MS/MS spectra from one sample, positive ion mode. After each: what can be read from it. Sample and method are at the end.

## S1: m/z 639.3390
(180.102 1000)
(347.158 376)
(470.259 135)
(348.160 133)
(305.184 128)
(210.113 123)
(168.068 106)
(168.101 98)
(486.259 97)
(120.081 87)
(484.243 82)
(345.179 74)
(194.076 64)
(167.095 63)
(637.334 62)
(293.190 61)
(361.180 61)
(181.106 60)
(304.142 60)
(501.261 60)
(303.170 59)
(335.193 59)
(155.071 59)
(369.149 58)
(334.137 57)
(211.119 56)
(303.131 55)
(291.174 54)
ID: Ion C34H47N4O8+, likely [M+H]+ of C34H46N4O8; structure open. This scan alone may not settle the call. Confidence 0.72. RT = 382 s.
Fragment ions: 120.081: C8H10N+ | 155.071: C8H11O3+ | 168.068: C11H8N2+• | 180.102: C10H14NO2+ | 194.076: C5H12N3O5+ | 210.113: C11H16NO3+ | 291.174: C21H23O+ | 293.190: C21H25O+ | 303.131: C11H19N4O6+ | 303.170: C17H23N2O3+ | 335.193: C13H27N4O6+ | 345.179: C14H25N4O6+ | 361.180: C24H25O3+ | 470.259: C30H34N2O3+• | 484.243: C26H34N3O6+ (C8H13NO2 lost) | 486.259: C26H36N3O6+ (C8H11NO2 lost) | 501.261: C27H37N2O7+ (C7H10N2O lost)

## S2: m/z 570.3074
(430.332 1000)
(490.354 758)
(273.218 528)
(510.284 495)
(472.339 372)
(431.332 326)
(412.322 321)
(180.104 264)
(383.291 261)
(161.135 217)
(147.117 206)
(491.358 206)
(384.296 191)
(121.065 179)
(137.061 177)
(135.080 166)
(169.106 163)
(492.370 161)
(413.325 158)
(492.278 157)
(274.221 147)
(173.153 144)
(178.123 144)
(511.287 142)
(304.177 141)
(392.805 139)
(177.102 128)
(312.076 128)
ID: Ion C29H48NO8S+, likely [M+H]+ of C29H47NO8S; structure open. Likely class: Steroids and steroid derivatives. Confidence 0.88. RT = 384 s.
Fragment ions: 121.065: C8H9O+ | 135.080: C9H11O+ | 137.061: C8H9O2+ | 147.117: C11H15+ | 169.106: C10H17S+ | 173.153: C10H21O2+ | 178.123: C11H16NO+ | 304.177: C14H26NO6+ | 312.076: C10H18NO8S+ | 384.296: C22H42NO2S+ (C7H6O6 lost) | 430.332: C27H44NO3+ (C2H4O5S lost) | 490.354: C29H48NO5+ (SO3 lost) | 492.278: C27H42NO5S+ (C2H6O3 lost)

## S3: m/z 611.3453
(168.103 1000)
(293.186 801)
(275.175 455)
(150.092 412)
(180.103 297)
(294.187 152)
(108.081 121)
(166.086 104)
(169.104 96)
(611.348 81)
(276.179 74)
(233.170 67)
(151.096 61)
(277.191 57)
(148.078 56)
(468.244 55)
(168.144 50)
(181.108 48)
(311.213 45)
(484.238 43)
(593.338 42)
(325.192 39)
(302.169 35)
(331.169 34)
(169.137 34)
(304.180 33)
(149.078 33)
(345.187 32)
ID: Ion C33H47N4O7+, likely [M+H]+ of C33H46N4O7; structure open. Likely class: Tetrapyrroles and derivatives. Confidence 0.83. RT = 387 s.
Fragment ions: 108.081: C7H10N+ | 150.092: C9H12NO+ | 166.086: C9H12NO2+ | 168.103: C9H14NO2+ | 180.103: C10H14NO2+ | 275.175: C16H23N2O2+ | 277.191: C16H25N2O2+ | 293.186: C16H25N2O3+ | 311.213: C20H27N2O+ | 593.338: C33H45N4O6+ (H2O lost) | 611.348: precursor

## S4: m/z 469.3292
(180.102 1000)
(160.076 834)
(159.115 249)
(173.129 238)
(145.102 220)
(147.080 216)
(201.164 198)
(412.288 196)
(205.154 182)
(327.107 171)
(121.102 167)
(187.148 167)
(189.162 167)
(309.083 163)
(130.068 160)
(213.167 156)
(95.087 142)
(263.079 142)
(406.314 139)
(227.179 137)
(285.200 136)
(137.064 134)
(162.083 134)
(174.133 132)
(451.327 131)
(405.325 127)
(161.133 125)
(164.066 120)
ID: Ion formula C30H45O4+; adduct and structure open. This scan alone may not settle the call. Much of the strong signal is not assigned to this ion. RT = 392 s

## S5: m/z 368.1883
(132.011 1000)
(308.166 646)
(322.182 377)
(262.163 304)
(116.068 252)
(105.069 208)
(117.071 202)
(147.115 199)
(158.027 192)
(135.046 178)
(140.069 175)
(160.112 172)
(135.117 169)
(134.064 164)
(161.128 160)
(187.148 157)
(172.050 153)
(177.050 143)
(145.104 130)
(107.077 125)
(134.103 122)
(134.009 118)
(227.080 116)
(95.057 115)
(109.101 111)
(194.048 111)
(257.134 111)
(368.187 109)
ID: Ion formula probably C22H26NO4+. This scan alone may not settle the call. Much of the strong signal is not assigned to this ion. RT = 395 s

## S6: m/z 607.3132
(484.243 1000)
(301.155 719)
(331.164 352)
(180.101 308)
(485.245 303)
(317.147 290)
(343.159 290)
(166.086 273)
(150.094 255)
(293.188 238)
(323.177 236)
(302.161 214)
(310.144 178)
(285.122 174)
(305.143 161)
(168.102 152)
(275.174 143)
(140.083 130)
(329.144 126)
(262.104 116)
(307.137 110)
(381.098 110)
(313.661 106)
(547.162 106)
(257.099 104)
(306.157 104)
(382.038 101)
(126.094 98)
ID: Ion C33H43N4O7+, likely [M+H]+ of C33H42N4O7; structure open. Likely class: Tetrapyrroles and derivatives. This scan alone may not settle the call. Confidence 0.87. RT = 399 s.
Fragment ions: 140.083: C6H10N3O+ | 166.086: C9H12NO2+ | 168.102: C9H14NO2+ | 257.099: C10H15N3O5+• | 262.104: C9H16N3O6+ | 285.122: C16H17N2O3+ | 293.188: C16H25N2O3+ | 301.155: C17H21N2O3+ | 302.161: C14H24NO6+ | 305.143: C20H19NO2+• | 306.157: C13H24NO7+ | 310.144: C19H20NO3+ | 317.147: C12H21N4O6+ | 323.177: C20H23N2O2+ | 329.144: C13H21N4O6+ | 343.159: C21H19N4O+ | 381.098: C21H17O7+ | 484.243: C26H34N3O6+ (C7H9NO lost)
Structure candidates for C33H42N4O7 [M+H]+, most likely first: 0.04 C=CC1=C(C)C(Cc2[nH]c(Cc3[nH]c(C=C4NC(=O)C(C)C4CC)c(C)c3CC(O)C(=O)O)c(CCC(=O)O)c2C)NC1=O | 0.03 C=CC1=C(C)C(Cc2[nH]c(Cc3[nH]c(C=C4NC(=O)C(C)C4CCO)c(C)c3CCC(=O)O)c(CCC(=O)O)c2C)NC1=O | 0.03 C=CC1=C(C)C(Cc2[nH]c(Cc3[nH]c(CC4NC(=O)C(C)=C4C(C)O)c(C)c3CCC(=O)O)c(CCC(=O)O)c2C)NC1=O (in silico) | 0.90 not listed

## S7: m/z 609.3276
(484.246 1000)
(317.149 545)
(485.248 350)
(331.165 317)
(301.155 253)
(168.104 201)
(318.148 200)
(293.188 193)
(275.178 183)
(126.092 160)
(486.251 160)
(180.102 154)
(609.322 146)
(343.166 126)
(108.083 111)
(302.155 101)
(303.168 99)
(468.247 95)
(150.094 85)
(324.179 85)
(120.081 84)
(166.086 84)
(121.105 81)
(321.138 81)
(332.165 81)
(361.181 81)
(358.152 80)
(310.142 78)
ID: Ion C33H45N4O7+, likely [M+H]+ of C33H44N4O7; structure open. This scan alone may not settle the call. Confidence 0.84. RT = 400 s.
Fragment ions: 120.081: C8H10N+ | 126.092: C7H12NO+ | 166.086: C9H12NO2+ | 180.102: C10H14NO2+ | 275.178: C16H23N2O2+ | 293.188: C16H25N2O3+ | 301.155: C17H21N2O3+ | 302.155: C21H20NO+ | 303.168: C12H23N4O5+ | 317.149: C17H21N2O4+ | 331.165: C18H23N2O4+ | 332.165: C22H22NO2+ | 343.166: C19H23N2O4+ | 361.181: C24H25O3+
Structure candidates for C33H44N4O7 [M+H]+, most likely first: 0.11 CCC1=C(C)C(Cc2[nH]c(Cc3[nH]c(CC4NC(=O)C(C)=C4CCO)c(C)c3CCC(=O)O)c(CCC(=O)O)c2C)NC1=O | 0.89 not listed

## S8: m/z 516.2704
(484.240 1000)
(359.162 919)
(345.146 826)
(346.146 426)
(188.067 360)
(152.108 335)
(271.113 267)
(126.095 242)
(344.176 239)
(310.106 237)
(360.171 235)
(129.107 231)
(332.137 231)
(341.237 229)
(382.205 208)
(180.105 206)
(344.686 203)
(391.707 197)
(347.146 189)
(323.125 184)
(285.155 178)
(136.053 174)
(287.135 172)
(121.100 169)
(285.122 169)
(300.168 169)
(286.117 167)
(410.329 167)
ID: Low-mass fragments fit 152.108 C9H14NO+. RT = 404 s

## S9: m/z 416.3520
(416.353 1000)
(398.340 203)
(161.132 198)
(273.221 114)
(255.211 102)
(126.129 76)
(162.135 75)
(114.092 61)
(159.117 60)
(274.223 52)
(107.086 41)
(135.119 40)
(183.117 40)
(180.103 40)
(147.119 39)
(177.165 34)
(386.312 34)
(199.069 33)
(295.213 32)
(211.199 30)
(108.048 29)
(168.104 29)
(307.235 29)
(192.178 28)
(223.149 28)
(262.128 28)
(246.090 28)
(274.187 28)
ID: Tentatively Tomatidine, CC1CCC2(NC1)OC1CC3C4CCC5CC(O)CCC5(C)C4CCC3(C)C1C2C (C27H45NO2, [M+H]+). Likely class: Steroids and steroid derivatives. Confidence 0.56. RT = 405 s.
Fragment ions: 107.086: C8H11+ | 114.092: C6H12NO+ | 126.129: C8H16N+ | 159.117: C12H15+ | 161.132: C12H17+ | 177.165: C13H21+ | 180.103: C10H14NO2+ | 183.117: C14H15+ | 223.149: C17H19+ (C10H27NO2 lost) | 255.211: C19H27+ (C8H19NO2 lost) | 273.221: C19H29O+ (C8H17NO lost) | 398.340: C27H44NO+ (H2O lost) | 416.353: precursor
Structure candidates for C27H45NO2 [M+H]+, most likely first: 0.56 Tomatidine, CC1CCC2(NC1)OC1CC3C4CCC5CC(O)CCC5(C)C4CCC3(C)C1C2C | 0.06 C=C(CN)CCC1OC2CC3C4CCC5CC(O)CCC5(C)C4CCC3(C)C2C1C | 0.05 Teinemine, CC1CCC(C(C)C2C(O)CC3C4CC=C5CC(O)CCC5(C)C4CCC32C)NC1 | 0.33 not listed

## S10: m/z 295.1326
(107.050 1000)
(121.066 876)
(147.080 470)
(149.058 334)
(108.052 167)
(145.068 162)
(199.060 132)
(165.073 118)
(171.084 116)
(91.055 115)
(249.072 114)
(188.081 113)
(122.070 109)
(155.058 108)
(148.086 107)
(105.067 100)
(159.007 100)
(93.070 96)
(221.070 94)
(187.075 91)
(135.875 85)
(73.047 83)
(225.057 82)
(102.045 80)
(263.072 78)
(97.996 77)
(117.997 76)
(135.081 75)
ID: Ion formula probably C19H19O3+. This scan alone may not settle the call. Confidence 0.86. RT = 406 s.
Fragment ions: 91.055: C7H7+ | 93.070: C7H9+ | 107.050: C7H7O+ (C12H12O2 lost) | 121.066: C8H9O+ (C11H10O2 lost) | 135.081: C9H11O+ (C10H8O2 lost) | 147.080: C10H11O+ (C9H8O2 lost) | 187.075: C12H11O2+ (C7H8O lost) | 225.057: C14H9O3+ (C5H10 lost)

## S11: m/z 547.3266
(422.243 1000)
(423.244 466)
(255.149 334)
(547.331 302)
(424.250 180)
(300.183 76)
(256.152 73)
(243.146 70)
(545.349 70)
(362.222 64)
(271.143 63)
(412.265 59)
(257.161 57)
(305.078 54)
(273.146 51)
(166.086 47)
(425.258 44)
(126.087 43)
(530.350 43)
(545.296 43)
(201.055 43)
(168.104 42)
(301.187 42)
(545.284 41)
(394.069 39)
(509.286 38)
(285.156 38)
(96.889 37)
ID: Ion C32H43N4O4+, likely [M+H]+ of C32H42N4O4; structure open. Likely class: Tetrapyrroles and derivatives. Confidence 0.75. RT = 412 s.
Fragment ions: 201.055: C12H9O3+ | 243.146: C10H19N4O3+ | 255.149: C16H19N2O+ | 257.161: C11H21N4O3+ | 271.143: C16H19N2O2+ | 301.187: C13H25N4O4+ | 362.222: C23H28N3O+ (C9H15NO3 lost) | 412.265: C29H34NO+ (C3H9N3O3 lost) | 422.243: C25H32N3O3+ (C7H11NO lost) | 547.331: precursor

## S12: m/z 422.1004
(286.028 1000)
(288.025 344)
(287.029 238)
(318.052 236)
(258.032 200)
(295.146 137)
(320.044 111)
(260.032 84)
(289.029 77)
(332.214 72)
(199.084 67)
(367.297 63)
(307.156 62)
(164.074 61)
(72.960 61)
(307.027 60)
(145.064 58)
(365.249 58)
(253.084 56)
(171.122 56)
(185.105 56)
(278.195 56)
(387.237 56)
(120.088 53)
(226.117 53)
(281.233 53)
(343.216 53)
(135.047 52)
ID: [M+H]+ of C20H20ClNO7, probably O-Des[2-aminoethyl]-O-carboxymethyl dehydroamlodipine, CCOC(=O)c1c(COCC(=O)O)nc(C)c(C(=O)OC)c1-c1ccccc1Cl. Likely class: Benzene and substituted derivatives. Confidence 0.90. RT = 415 s.
Fragment ions: 258.032: C14H9ClNO2+ (C6H12O5 lost) | 260.032: C10H11ClNO5+ (C10H10O2 lost) | 286.028: C15H9ClNO3+ (C5H12O4 lost) | 288.025: C14H8O7+• | 318.052: C16H13ClNO4+ (C4H8O3 lost) | 320.044: C16H13ClO5+•
Structure candidates for C20H20ClNO7 [M+H]+, most likely first: 0.90 O-Des[2-aminoethyl]-O-carboxymethyl dehydroamlodipine, CCOC(=O)c1c(COCC(=O)O)nc(C)c(C(=O)OC)c1-c1ccccc1Cl | 0.10 not listed

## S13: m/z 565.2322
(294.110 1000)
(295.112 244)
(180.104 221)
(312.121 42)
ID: Ion formula probably C32H34N2NaO6+. Confidence 0.88. RT = 416 s.
Fragment ions: 180.104: C10H14NO2+ | 294.110: C16H17NNaO3+ | 312.121: C16H19NNaO4+

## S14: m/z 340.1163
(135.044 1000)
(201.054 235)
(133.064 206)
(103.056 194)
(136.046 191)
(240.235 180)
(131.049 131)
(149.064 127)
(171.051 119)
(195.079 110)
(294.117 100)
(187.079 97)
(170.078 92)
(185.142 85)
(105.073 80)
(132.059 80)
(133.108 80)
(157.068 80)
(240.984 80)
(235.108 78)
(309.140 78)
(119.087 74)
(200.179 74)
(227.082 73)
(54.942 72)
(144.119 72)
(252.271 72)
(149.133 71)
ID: Ion formula probably C19H18NO5+. This scan alone may not settle the call. Confidence 0.76. RT = 418 s.
Fragment ions: 119.087: C9H11+ | 131.049: C9H7O+ | 133.064: C9H9O+ | 135.044: C8H7O2+ | 201.054: C12H9O3+ (C7H9NO2 lost)

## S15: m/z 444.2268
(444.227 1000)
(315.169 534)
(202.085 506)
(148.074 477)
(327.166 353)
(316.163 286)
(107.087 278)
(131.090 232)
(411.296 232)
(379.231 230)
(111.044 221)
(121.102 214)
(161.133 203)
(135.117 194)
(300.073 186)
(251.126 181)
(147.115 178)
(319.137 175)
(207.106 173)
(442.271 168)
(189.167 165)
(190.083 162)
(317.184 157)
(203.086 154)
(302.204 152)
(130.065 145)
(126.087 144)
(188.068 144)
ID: Ion formula probably C25H31N3NaO3+. This scan alone may not settle the call. Confidence 0.84. RT = 422 s.
Fragment ions: 111.044: C6H7O2+ | 121.102: C9H13+ | 130.065: C9H8N+ | 135.117: C10H15+ | 148.074: C7H11NNaO+ | 161.133: C12H17+ | 188.068: C9H11NNaO2+ | 190.083: C9H13NNaO2+ | 202.085: C10H13NNaO2+ | 207.106: C15H13N+• | 300.073: C16H11N3NaO2+ (C9H20O lost) | 302.204: C23H26+• | 316.163: C15H23N3NaO3+ (C10H8 lost) | 317.184: C16H26N2NaO3+ (C9H5N lost) | 444.227: precursor

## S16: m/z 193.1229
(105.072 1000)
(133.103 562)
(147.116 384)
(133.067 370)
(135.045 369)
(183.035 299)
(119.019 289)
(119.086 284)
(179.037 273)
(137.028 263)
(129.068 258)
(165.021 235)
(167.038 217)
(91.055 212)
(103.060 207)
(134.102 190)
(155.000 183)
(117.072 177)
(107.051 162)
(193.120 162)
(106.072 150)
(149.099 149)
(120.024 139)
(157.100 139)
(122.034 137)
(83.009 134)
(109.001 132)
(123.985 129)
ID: Ion formula C12H17O2+; adduct and structure open. This scan alone may not settle the call. Much of the strong signal is not assigned to this ion. RT = 427 s

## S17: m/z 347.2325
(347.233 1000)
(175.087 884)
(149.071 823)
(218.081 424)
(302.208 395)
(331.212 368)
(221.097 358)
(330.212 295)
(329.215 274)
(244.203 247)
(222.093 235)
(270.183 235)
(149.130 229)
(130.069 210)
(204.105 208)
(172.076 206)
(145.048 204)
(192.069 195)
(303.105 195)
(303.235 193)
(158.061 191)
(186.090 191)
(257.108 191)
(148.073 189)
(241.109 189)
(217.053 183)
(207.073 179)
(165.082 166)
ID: Ion formula probably C20H31N2O3+. Much of the strong signal is not assigned to this ion. RT = 430 s

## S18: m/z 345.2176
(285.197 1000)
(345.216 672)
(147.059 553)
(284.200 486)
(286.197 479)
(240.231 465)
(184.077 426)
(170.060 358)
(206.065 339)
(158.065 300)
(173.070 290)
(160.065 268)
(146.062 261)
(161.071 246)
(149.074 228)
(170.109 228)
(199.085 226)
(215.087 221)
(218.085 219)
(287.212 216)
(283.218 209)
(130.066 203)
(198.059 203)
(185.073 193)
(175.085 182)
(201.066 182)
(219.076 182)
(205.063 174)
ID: Mass differences fit C2H4O2 to 285.197. Low-mass fragments fit 130.066 C9H8N+. Possible markers: 130.066 (indole methylene). RT = 437 s

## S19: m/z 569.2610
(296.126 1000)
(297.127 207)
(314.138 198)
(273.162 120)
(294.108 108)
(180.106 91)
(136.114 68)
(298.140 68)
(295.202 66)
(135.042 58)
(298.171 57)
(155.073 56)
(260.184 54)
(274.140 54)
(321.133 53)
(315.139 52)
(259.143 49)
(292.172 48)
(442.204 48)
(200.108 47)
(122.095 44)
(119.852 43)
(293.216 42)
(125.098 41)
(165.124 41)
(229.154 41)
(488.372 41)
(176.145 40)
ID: [2M+Na]+ of C16H19NO3; probably Piperlonguminine, CC(C)CNC(=O)C=CC=Cc1ccc2c(c1)OCO2 or a near isomer. This ion alone may not settle the call. Confidence 0.79. RT = 443 s.
Fragment ions: 122.095: C6H13NNa+ | 136.114: C9H14N+ | 165.124: C6H17N2O3+ | 176.145: C12H18N+ | 200.108: C13H14NO+ | 260.184: C13H26NO4+ | 274.140: C14H21NNaO3+ | 292.172: C20H22NO+ | 294.108: C13H19NaO6+• | 296.126: C16H19NNaO3+ | 442.204: C28H28NO4+ (C4H10NNaO2 lost)

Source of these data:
Species: Homo sapiens
MS platform: maXis
Study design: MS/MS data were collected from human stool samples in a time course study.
Method: maXis instrument, MS/MS
Material: stool
Project: Human Stool Study from Human Stool
